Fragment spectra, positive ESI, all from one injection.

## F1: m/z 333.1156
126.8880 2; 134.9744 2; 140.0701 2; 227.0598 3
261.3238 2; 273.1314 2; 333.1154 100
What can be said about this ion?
Ion formula probably C12H22NaO9+. A better scan would help confirm this. It comes off at 92 s.

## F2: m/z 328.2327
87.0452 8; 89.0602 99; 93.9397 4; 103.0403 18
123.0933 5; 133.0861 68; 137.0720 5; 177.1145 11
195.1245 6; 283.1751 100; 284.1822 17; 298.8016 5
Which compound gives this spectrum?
Tentatively CCOCCOCCOCCOCCOCCOCCO (C14H30O7, [M+NH4]+). Class: Organooxygen compounds. It comes off at 92 s.
Fragment ions: 87.0452: C4H7O2+; 89.0602: C4H9O2+; 177.1145: C11H15NO+•; 283.1751: C12H27O7+
Ranked candidates for C14H30O7 [M+NH4]+: CCOCCOCCOCCOCCOCCOCCO (0.61); none of these (0.39)

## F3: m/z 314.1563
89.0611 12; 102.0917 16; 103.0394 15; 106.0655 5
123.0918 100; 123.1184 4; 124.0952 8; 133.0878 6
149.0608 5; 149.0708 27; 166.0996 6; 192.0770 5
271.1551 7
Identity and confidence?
Low-mass fragments fit 106.0655 C7H8N+, 103.0394 C4H7O3+, 102.0917 C5H12NO+. Tentative formulas, best first: C10H24N3O8+, score 0.13. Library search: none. It comes off at 93 s.

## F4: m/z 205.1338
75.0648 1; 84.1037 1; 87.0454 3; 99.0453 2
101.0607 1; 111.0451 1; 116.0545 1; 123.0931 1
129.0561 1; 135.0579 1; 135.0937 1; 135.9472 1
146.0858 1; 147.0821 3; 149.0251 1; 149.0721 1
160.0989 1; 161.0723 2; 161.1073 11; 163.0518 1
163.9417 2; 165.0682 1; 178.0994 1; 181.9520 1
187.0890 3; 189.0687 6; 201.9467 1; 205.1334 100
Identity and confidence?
Ion C12H17N2O+, likely [M+H]+ of C12H16N2O; structure open. It comes off at 93 s.

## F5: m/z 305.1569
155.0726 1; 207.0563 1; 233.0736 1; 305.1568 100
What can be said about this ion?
Ion formula probably C12H26NaO7+. A better scan would help confirm this. It comes off at 94 s.

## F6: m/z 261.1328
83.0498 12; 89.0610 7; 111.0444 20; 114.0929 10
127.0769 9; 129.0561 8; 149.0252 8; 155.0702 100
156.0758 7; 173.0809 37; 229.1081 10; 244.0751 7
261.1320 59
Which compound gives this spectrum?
Probably not a sample metabolite as such: magnesium adduct ion, MgC12H19N3O2+. It comes off at 96 s.

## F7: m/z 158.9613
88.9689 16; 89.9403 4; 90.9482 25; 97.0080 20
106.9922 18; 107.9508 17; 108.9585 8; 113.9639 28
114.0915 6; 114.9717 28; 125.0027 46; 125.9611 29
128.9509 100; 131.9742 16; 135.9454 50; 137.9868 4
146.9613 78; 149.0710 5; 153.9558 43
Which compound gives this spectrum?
Likely inorganic or metal-containing ion. It comes off at 96 s.

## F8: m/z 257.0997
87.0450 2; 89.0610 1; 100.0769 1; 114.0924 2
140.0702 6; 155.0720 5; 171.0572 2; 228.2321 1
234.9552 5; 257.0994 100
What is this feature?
Composition C10H18NaO6+; not identified further. This ion alone may not settle the call. It comes off at 98 s.

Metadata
Species: Homo sapiens
Instrument: Q Exactive
Study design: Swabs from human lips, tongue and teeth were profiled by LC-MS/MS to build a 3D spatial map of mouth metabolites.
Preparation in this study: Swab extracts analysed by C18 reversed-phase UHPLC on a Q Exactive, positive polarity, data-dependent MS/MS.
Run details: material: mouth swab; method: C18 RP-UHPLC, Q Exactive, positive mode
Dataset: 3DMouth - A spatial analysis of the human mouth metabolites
Tags: Human, Swab, Mouth, Teeth
